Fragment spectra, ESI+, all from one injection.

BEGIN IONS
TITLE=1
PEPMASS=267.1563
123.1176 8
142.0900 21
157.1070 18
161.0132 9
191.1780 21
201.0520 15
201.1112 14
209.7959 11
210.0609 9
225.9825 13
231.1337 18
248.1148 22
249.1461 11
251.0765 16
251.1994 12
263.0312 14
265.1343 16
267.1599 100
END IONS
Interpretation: Neutral losses: H2O to 249.1461, 2 H2O to 231.1337. Low-mass fragments fit 123.1176 C9H15+. RT = 1.3 min

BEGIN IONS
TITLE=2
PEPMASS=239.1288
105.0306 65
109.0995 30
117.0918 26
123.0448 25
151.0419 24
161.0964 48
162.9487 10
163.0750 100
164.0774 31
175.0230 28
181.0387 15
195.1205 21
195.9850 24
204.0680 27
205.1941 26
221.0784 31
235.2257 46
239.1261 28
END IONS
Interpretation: Ion formula probably C13H19O4+. A better scan would help confirm this. Some main peaks are unassigned, so the spectrum may be mixed. RT = 1.4 min

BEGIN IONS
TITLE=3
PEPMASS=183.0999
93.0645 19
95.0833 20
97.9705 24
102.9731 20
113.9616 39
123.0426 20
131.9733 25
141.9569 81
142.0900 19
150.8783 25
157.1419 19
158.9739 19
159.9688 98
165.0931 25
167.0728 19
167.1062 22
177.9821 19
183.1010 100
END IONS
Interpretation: Ion formula probably C10H15O3+. A better scan would help confirm this. Some main peaks are unassigned, so the spectrum may be mixed. RT = 1.3 min

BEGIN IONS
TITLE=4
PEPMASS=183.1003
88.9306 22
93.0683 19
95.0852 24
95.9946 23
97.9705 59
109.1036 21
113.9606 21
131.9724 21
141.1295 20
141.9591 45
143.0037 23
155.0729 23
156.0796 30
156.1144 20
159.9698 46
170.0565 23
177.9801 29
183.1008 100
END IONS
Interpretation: Ion formula probably C10H15O3+. A better scan would help confirm this. Some main peaks are unassigned, so the spectrum may be mixed. RT = 1.4 min

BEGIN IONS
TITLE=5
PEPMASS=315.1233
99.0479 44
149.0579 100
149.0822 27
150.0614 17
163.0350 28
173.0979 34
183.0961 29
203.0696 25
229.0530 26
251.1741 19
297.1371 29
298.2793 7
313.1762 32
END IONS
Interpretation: Ion formula probably C18H19O5+. A better scan would help confirm this. Some main peaks are unassigned, so the spectrum may be mixed. RT = 1.4 min

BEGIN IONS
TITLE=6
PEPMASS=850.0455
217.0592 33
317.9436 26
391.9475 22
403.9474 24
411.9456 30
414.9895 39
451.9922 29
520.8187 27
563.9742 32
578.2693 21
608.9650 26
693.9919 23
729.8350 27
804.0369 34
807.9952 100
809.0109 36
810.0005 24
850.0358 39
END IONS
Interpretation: Neutral losses: C3H6 to 807.9952, CH2O2 to 804.0369. RT = 1.1 min

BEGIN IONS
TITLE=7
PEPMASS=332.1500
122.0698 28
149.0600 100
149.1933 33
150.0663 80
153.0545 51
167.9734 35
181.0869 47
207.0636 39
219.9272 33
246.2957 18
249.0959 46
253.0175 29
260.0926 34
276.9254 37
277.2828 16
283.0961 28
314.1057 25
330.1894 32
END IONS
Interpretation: The ion is C18H22NO5+. A better scan would help confirm this. RT = 1.1 min.
Annotated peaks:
  149.0600 C9H9O2+ (loss of C9H13NO3)
  150.0663 C9H10O2+•
  153.0545 C8H9O3+ (loss of C10H13NO2)
  181.0869 C10H13O3+ (loss of C8H9NO2)
  207.0636 C11H11O4+ (loss of C7H11NO)
  260.0926 C14H14NO4+ (loss of C4H8O)
  283.0961 C17H15O4+ (loss of CH7NO)

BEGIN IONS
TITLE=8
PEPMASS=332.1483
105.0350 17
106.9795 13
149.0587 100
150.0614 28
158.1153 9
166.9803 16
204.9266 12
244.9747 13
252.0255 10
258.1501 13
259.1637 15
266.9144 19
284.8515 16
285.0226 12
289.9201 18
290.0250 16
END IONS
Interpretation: Ion formula probably C18H22NO5+. A better scan would help confirm this. Some main peaks are unassigned, so the spectrum may be mixed. RT = 1.2 min

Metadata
Species named by the depositors: Homo sapiens
Instrument: maXis
Preparation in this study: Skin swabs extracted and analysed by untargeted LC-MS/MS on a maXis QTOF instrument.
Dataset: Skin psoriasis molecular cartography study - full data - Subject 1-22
